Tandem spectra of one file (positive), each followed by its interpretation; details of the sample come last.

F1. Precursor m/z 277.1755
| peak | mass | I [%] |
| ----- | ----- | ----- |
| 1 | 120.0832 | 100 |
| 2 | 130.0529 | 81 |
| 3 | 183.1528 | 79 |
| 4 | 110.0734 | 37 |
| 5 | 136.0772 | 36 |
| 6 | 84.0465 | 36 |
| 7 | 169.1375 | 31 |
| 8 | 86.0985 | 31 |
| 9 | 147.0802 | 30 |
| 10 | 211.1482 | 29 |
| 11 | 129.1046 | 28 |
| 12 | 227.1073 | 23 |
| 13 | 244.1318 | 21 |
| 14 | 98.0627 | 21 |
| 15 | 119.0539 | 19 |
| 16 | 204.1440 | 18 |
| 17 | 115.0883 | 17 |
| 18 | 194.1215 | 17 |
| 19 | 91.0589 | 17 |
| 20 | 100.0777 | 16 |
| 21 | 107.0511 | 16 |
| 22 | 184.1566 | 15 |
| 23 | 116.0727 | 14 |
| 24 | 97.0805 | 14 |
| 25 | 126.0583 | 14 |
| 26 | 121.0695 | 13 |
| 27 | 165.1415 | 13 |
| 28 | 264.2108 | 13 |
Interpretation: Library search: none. No confident formula. Fragments with one fitting formula: 115.0883 C5H11N2O+, 100.0777 C5H10NO+. RT = 180 s

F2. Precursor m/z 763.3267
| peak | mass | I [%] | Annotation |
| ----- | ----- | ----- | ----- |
| 1 | 763.3260 | 100 | C35H51N6O11S+ precursor |
| 2 | 244.1640 | 80 | C11H22N3O3+ |
| 3 | 699.3277 | 42 |  |
| 4 | 345.1082 | 30 |  |
| 5 | 700.3299 | 20 |  |
| 6 | 373.1025 | 20 |  |
| 7 | 229.1532 | 18 | C11H21N2O3+ |
| 8 | 276.0511 | 17 |  |
| 9 | 314.1695 | 17 |  |
| 10 | 245.1663 | 16 |  |
| 11 | 309.1051 | 16 |  |
| 12 | 226.1536 | 15 |  |
| 13 | 217.1306 | 13 | C8H17N4O3+ |
| 14 | 212.0541 | 13 |  |
| 15 | 492.1751 | 11 |  |
| 16 | 147.1125 | 10 | C6H15N2O2+ |
| 17 | 244.1273 | 9 |  |
| 18 | 129.1021 | 9 | C6H13N2O+ |
| 19 | 326.1678 | 8 |  |
| 20 | 428.1791 | 8 |  |
| 21 | 183.1475 | 7 |  |
| 22 | 136.0747 | 6 | C8H10NO+ |
| 23 | 230.1108 | 6 |  |
| 24 | 456.1770 | 6 |  |
| 25 | 488.2828 | 6 |  |
| 26 | 230.1564 | 6 |  |
| 27 | 520.1671 | 6 |  |
| 28 | 701.3328 | 6 |  |
Interpretation: Tentative composition C35H51N6O11S+. Confidence 0.59. RT = 194 s

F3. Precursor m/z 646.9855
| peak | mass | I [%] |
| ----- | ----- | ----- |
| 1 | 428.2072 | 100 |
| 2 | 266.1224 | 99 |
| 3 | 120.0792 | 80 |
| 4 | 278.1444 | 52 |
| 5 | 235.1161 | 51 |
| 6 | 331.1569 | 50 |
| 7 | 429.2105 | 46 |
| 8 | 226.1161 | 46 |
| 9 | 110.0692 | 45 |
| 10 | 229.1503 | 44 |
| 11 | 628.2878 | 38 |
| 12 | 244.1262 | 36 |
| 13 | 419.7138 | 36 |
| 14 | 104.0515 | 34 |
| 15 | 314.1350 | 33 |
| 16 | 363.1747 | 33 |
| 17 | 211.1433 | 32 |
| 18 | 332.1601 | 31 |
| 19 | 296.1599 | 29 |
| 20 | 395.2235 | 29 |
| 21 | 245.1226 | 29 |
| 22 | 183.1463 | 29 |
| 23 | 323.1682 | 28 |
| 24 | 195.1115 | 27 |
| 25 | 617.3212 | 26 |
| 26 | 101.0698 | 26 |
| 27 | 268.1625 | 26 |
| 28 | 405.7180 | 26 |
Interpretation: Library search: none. No confident formula. Fragments with one fitting formula: 101.0698 C4H9N2O+. RT = 272 s

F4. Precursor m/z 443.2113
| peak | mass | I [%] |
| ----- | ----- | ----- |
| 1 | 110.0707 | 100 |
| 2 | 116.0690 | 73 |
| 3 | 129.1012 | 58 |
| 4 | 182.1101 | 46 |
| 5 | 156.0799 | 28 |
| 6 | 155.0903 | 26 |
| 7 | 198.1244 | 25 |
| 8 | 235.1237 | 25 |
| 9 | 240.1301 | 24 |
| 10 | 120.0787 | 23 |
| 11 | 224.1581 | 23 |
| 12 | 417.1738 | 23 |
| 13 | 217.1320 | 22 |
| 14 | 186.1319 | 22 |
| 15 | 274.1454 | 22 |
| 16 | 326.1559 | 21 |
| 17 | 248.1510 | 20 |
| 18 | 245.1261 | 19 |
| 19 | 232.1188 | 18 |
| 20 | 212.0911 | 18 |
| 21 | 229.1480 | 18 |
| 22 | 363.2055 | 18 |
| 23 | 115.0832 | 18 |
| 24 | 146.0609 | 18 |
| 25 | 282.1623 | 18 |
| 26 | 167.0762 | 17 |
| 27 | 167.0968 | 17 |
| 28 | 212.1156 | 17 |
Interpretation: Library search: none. Tentative formulas, best first: C23H31N4O3S+ (score 0.08, explains 96%). Precursor loses C8H13NO5 to 240.1301. Fragments with one fitting formula: 116.0690 C5H10NO2+. RT = 315 s

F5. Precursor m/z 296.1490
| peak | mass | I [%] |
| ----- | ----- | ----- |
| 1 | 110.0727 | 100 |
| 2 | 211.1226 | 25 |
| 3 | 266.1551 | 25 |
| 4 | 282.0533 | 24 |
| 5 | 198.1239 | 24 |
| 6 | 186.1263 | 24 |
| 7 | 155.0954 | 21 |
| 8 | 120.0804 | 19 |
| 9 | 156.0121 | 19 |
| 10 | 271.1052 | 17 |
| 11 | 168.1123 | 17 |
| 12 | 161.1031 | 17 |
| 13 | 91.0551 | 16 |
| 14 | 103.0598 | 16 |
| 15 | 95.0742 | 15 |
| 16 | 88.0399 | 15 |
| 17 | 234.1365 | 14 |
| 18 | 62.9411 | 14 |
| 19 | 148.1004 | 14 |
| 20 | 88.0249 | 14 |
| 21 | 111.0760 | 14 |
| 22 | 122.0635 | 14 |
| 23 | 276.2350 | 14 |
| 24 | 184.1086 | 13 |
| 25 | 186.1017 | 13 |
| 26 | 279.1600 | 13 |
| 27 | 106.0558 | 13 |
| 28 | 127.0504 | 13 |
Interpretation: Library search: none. No confident formula. Fragments with one fitting formula: 88.0399 C3H6NO2+. RT = 325 s

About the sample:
Source given for the study: environmental samples
Mass spectrometer: maXis
Preparation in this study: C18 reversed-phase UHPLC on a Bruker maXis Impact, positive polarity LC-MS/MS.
Setting: cave
Material: bacterial isolate
Study: Cave Bacteria Metabolic Profiling
Tags: Cave Bacteria
